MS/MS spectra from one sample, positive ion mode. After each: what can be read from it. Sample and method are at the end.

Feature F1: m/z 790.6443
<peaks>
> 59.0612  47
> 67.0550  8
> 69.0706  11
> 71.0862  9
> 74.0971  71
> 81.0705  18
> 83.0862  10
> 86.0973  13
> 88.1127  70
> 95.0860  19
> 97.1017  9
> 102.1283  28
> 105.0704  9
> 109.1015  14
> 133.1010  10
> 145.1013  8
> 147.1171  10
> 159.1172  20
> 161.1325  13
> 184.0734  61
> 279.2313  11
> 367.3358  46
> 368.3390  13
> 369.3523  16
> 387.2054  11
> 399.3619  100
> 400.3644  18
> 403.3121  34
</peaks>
By mass alone: 159.1172 C12H15+, 109.1015 C8H13+, 105.0704 C8H9+, 102.1283 C6H16N+, 97.1017 C7H13+, 95.0860 C7H11+, 88.1127 C5H14N+, 86.0973 C5H12N+, 83.0862 C6H11+, 81.0705 C6H9+, 74.0971 C4H12N+, 71.0862 C5H11+, 69.0706 C5H9+, 67.0550 C5H7+, 59.0612 C2H7N2+. Retention 743 s.

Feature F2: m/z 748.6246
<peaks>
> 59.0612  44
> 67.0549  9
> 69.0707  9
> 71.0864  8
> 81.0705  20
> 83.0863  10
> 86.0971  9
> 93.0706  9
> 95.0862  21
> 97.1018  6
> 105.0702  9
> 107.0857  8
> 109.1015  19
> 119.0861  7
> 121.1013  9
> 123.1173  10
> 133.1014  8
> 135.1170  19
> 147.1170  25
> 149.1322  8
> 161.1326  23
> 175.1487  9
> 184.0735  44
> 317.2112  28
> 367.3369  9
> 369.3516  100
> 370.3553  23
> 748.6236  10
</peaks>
By mass alone: 133.1014 C10H13+, 123.1173 C9H15+, 121.1013 C9H13+, 119.0861 C9H11+, 109.1015 C8H13+, 107.0857 C8H11+, 105.0702 C8H9+, 97.1018 C7H13+, 95.0862 C7H11+, 93.0706 C7H9+, 86.0971 C5H12N+, 83.0863 C6H11+, 81.0705 C6H9+, 71.0864 C5H11+, 69.0707 C5H9+, 67.0549 C5H7+, 59.0612 C2H7N2+. Retention 648 s.

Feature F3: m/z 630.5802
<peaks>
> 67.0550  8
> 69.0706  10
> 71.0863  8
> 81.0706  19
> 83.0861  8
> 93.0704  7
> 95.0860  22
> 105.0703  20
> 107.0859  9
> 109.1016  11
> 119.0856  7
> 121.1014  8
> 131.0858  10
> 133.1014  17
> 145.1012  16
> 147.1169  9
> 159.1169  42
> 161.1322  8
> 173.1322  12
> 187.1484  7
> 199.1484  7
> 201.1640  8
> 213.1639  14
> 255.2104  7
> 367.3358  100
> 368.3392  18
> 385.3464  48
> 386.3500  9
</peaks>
By mass alone: 133.1014 C10H13+, 131.0858 C10H11+, 121.1014 C9H13+, 109.1016 C8H13+, 107.0859 C8H11+, 105.0703 C8H9+, 95.0860 C7H11+, 93.0704 C7H9+, 83.0861 C6H11+, 81.0706 C6H9+, 71.0863 C5H11+, 69.0706 C5H9+, 67.0550 C5H7+. Retention 732 s.

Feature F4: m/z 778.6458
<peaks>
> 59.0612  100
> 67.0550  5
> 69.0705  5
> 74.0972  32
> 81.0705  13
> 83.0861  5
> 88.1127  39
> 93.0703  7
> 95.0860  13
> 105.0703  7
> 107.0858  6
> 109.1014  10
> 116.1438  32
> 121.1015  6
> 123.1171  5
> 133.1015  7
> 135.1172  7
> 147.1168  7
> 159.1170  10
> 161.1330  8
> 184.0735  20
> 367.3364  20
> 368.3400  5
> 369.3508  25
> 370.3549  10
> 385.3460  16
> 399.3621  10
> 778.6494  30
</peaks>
By mass alone: 161.1330 C12H17+, 135.1172 C10H15+, 133.1015 C10H13+, 121.1015 C9H13+, 116.1438 C7H18N+, 109.1014 C8H13+, 107.0858 C8H11+, 105.0703 C8H9+, 95.0860 C7H11+, 93.0703 C7H9+, 88.1127 C5H14N+, 83.0861 C6H11+, 81.0705 C6H9+, 74.0972 C4H12N+, 69.0705 C5H9+, 67.0550 C5H7+, 59.0612 C2H7N2+. Retention 719 s.

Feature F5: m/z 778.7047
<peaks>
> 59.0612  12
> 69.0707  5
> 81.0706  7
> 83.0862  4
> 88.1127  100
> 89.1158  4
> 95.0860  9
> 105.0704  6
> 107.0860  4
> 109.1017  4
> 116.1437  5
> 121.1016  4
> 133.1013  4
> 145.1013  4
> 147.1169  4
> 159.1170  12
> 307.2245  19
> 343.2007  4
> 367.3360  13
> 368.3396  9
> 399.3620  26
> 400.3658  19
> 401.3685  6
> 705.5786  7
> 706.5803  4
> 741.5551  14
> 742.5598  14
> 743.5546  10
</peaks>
By mass alone: 116.1437 C7H18N+, 105.0704 C8H9+, 95.0860 C7H11+, 88.1127 C5H14N+, 81.0706 C6H9+, 69.0707 C5H9+, 59.0612 C2H7N2+. Retention 740 s.

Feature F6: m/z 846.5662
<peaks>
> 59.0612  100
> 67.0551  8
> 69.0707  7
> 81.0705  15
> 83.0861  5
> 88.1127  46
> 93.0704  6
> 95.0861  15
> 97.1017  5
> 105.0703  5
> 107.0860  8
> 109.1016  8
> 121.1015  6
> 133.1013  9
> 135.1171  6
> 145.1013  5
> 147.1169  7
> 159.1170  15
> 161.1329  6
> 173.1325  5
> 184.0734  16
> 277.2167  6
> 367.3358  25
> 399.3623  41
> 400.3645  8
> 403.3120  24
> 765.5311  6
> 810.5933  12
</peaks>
Neutral losses: HCl to 810.5933. By mass alone: 161.1329 C12H17+, 135.1171 C10H15+, 121.1015 C9H13+, 109.1016 C8H13+, 107.0860 C8H11+, 97.1017 C7H13+, 95.0861 C7H11+, 93.0704 C7H9+, 88.1127 C5H14N+, 83.0861 C6H11+, 81.0705 C6H9+, 69.0707 C5H9+, 67.0551 C5H7+, 59.0612 C2H7N2+. Retention 726 s.

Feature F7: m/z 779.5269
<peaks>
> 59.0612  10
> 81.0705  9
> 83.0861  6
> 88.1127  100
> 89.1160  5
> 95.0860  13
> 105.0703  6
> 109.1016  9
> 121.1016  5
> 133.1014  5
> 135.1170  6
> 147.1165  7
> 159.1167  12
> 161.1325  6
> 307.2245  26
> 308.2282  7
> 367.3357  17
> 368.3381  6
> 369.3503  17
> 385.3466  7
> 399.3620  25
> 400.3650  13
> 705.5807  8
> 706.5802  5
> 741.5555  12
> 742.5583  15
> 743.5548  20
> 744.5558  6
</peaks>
Neutral losses: HCl to 743.5548. By mass alone: 135.1170 C10H15+, 109.1016 C8H13+, 105.0703 C8H9+, 95.0860 C7H11+, 88.1127 C5H14N+, 83.0861 C6H11+, 81.0705 C6H9+, 59.0612 C2H7N2+. Retention 741 s.

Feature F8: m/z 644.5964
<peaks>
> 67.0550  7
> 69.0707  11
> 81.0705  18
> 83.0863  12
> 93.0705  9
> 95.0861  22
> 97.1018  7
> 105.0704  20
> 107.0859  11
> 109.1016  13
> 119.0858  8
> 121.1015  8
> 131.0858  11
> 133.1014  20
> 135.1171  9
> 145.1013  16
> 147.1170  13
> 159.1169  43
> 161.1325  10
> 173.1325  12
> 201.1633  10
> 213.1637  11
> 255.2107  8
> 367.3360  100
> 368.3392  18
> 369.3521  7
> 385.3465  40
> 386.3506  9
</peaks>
Ranked ion formulas (unconfirmed): C42H78NO3+ 0.71. Under C42H78NO3+: fragments: 385.3465 C27H45O+, 369.3521 C27H45+, 255.2107 C19H27+, 213.1637 C16H21+, 201.1633 C15H21+, 173.1325 C13H17+, 161.1325 C12H17+, 159.1169 C12H15+, 147.1170 C11H15+, 145.1013 C11H13+, 135.1171 C10H15+, 133.1014 C10H13+, 131.0858 C10H11+, 121.1015 C9H13+, 119.0858 C9H11+, 109.1016 C8H13+, 107.0859 C8H11+, 105.0704 C8H9+, 97.1018 C7H13+, 95.0861 C7H11+, 93.0705 C7H9+, 83.0863 C6H11+, 81.0705 C6H9+, 69.0707 C5H9+, 67.0550 C5H7+. Retention 743 s.

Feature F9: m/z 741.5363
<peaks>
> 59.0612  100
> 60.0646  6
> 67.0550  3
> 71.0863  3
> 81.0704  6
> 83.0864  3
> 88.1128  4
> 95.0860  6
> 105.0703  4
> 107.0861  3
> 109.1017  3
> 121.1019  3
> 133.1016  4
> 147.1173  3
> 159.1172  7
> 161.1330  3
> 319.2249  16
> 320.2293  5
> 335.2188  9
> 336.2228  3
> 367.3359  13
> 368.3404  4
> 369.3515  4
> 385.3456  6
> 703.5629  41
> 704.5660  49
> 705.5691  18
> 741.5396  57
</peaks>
By mass alone: 159.1172 C12H15+, 95.0860 C7H11+, 81.0704 C6H9+, 59.0612 C2H7N2+. Retention 663 s.

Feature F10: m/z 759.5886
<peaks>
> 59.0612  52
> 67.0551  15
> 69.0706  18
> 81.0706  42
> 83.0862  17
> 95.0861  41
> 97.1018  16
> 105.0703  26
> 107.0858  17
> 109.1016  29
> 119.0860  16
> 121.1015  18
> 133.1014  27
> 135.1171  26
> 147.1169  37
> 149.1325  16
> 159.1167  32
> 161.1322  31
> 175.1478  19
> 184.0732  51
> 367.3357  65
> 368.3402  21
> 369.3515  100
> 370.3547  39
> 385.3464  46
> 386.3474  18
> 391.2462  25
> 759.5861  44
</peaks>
By mass alone: 135.1171 C10H15+, 133.1014 C10H13+, 121.1015 C9H13+, 119.0860 C9H11+, 109.1016 C8H13+, 107.0858 C8H11+, 105.0703 C8H9+, 97.1018 C7H13+, 95.0861 C7H11+, 83.0862 C6H11+, 81.0706 C6H9+, 69.0706 C5H9+, 67.0551 C5H7+, 59.0612 C2H7N2+. Retention 664 s.

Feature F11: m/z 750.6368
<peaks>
> 59.0611  11
> 67.0551  8 [C5H7+]
> 69.0457  6
> 69.0708  9 [C5H9+]
> 71.0611  16
> 81.0705  24 [C6H9+]
> 83.0863  7 [C6H11+]
> 88.1127  100
> 95.0859  19 [C7H11+]
> 97.1019  9 [C7H13+]
> 107.0864  6 [C8H11+]
> 109.1013  13 [C8H13+]
> 121.1018  7 [C9H13+]
> 133.1018  9 [C10H13+]
> 135.1174  7 [C10H15+]
> 145.1019  6 [C11H13+]
> 147.1166  11 [C11H15+]
> 149.1329  5 [C11H17+]
> 159.1171  9 [C12H15+]
> 161.1334  9 [C12H17+]
> 279.2338  8 [C18H31O2+]
> 367.3355  34 [C27H43+]
> 368.3396  12
> 369.3515  27 [C27H45+]
> 370.3561  7
> 381.2613  30 [C29H33+]
> 382.2647  9
> 385.3478  7 [C27H45O+]
</peaks>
Ion formula probably C49H84NO4+. Retention 680 s.

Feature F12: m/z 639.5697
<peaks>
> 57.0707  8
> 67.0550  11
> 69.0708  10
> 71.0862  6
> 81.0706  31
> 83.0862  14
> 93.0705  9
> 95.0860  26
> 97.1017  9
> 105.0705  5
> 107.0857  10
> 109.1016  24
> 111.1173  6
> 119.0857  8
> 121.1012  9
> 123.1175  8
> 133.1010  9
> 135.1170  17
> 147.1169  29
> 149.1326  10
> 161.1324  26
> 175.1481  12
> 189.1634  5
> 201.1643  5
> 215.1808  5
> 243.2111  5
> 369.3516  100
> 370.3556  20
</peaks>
Ranked ion formulas (unconfirmed): C43H75O3+ 0.65. Top candidate: [M+H]+ of C43H74O3. Under C43H75O3+: fragments: 369.3516 C27H45+, 243.2111 C18H27+, 215.1808 C16H23+, 201.1643 C15H21+, 189.1634 C14H21+, 175.1481 C13H19+, 161.1324 C12H17+, 149.1326 C11H17+, 147.1169 C11H15+, 135.1170 C10H15+, 133.1010 C10H13+, 123.1175 C9H15+, 121.1012 C9H13+, 119.0857 C9H11+, 111.1173 C8H15+, 109.1016 C8H13+, 107.0857 C8H11+, 105.0705 C8H9+, 97.1017 C7H13+, 95.0860 C7H11+, 93.0705 C7H9+, 83.0862 C6H11+, 81.0706 C6H9+, 71.0862 C5H11+, 69.0708 C5H9+, 67.0550 C5H7+, 57.0707 C4H9+. Retention 726 s.

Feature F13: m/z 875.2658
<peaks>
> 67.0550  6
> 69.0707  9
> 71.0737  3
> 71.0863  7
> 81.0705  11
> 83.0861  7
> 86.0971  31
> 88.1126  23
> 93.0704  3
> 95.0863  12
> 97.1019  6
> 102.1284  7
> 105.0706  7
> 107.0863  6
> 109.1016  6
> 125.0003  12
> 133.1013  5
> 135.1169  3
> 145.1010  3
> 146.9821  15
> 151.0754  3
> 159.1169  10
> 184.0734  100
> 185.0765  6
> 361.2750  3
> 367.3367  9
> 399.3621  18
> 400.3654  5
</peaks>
By mass alone: 109.1016 C8H13+, 107.0863 C8H11+, 105.0706 C8H9+, 102.1284 C6H16N+, 97.1019 C7H13+, 95.0863 C7H11+, 88.1126 C5H14N+, 86.0971 C5H12N+, 83.0861 C6H11+, 81.0705 C6H9+, 71.0863 C5H11+, 69.0707 C5H9+, 67.0550 C5H7+. Retention 673 s.

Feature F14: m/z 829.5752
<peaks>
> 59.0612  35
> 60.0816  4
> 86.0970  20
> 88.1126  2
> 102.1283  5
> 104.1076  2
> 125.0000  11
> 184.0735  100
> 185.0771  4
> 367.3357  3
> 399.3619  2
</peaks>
By mass alone: 86.0970 C5H12N+, 59.0612 C2H7N2+. Retention 644 s.

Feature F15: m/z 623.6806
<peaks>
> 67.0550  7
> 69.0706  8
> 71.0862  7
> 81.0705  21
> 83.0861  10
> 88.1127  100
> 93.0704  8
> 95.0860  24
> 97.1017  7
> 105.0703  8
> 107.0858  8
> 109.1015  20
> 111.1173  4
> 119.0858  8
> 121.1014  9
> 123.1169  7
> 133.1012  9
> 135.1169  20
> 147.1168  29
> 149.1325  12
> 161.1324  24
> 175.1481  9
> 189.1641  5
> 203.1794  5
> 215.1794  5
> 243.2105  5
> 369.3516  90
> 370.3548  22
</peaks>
By mass alone: 121.1014 C9H13+, 119.0858 C9H11+, 109.1015 C8H13+, 107.0858 C8H11+, 105.0703 C8H9+, 97.1017 C7H13+, 95.0860 C7H11+, 93.0704 C7H9+, 88.1127 C5H14N+, 83.0861 C6H11+, 81.0705 C6H9+, 71.0862 C5H11+, 69.0706 C5H9+, 67.0550 C5H7+. Retention 702 s.

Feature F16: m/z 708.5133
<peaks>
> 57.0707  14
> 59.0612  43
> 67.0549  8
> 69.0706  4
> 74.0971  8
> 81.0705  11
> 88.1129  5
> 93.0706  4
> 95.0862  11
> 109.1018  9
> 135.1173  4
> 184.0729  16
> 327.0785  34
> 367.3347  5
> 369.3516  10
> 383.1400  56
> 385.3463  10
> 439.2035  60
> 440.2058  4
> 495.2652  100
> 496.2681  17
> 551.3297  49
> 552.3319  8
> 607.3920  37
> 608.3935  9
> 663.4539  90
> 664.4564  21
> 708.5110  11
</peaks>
By mass alone: 109.1018 C8H13+, 95.0862 C7H11+, 88.1129 C5H14N+, 81.0705 C6H9+, 74.0971 C4H12N+, 67.0549 C5H7+, 59.0612 C2H7N2+, 57.0707 C4H9+. Retention 639 s.

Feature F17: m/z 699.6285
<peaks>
> 57.0707  6 [C4H9+]
> 67.0550  8 [C5H7+]
> 69.0706  12 [C5H9+]
> 71.0863  8 [C5H11+]
> 81.0705  35 [C6H9+]
> 83.0862  15 [C6H11+]
> 93.0704  8 [C7H9+]
> 95.0861  28 [C7H11+]
> 97.1018  10 [C7H13+]
> 105.0703  8 [C8H9+]
> 107.0859  10 [C8H11+]
> 109.1016  24 [C8H13+]
> 119.0859  8 [C9H11+]
> 121.1014  9 [C9H13+]
> 123.1171  10 [C9H15+]
> 133.1012  9 [C10H13+]
> 135.1171  20 [C10H15+]
> 147.1169  31 [C11H15+]
> 149.1325  8 [C11H17+]
> 161.1326  25 [C12H17+]
> 175.1483  14 [C13H19+]
> 189.1637  6 [C14H21+]
> 203.1801  6 [C15H23+]
> 215.1795  6 [C16H23+]
> 243.2106  7 [C18H27+]
> 313.2722  8
> 369.3516  100 [C27H45+]
> 370.3551  20
</peaks>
Ion formula probably C46H83O4+. Retention 721 s.

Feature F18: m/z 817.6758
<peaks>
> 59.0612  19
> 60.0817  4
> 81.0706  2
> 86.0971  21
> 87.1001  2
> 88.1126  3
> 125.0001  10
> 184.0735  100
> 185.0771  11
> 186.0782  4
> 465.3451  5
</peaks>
By mass alone: 86.0971 C5H12N+, 59.0612 C2H7N2+. Retention 627 s.

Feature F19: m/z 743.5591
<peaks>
> 59.0612  22
> 69.0707  10 [C5H9+]
> 81.0705  18 [C6H9+]
> 88.1127  11
> 93.0705  8 [C7H9+]
> 95.0861  22 [C7H11+]
> 107.0862  9 [C8H11+]
> 109.1017  16 [C8H13+]
> 135.1168  13 [C10H15+]
> 147.1167  17 [C11H15+]
> 149.1332  8 [C11H17+]
> 161.1325  15 [C12H17+]
> 184.0735  9
> 191.0679  31 [C9H12NaO3+]
> 287.1253  21 [C15H20NaO4+]
> 357.2026  13 [C20H30NaO4+]
> 367.3357  22
> 368.3416  9
> 369.3518  28
> 370.3543  11
> 375.2148  36
> 444.3831  39
> 559.4125  26
> 560.4193  11
> 655.4663  36
> 656.4711  10
> 725.5443  11
> 743.5572  100 [C47H76NaO5+ precursor]
</peaks>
Ion formula probably C47H76NaO5+. Retention 637 s.

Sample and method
Source: Homo sapiens
Study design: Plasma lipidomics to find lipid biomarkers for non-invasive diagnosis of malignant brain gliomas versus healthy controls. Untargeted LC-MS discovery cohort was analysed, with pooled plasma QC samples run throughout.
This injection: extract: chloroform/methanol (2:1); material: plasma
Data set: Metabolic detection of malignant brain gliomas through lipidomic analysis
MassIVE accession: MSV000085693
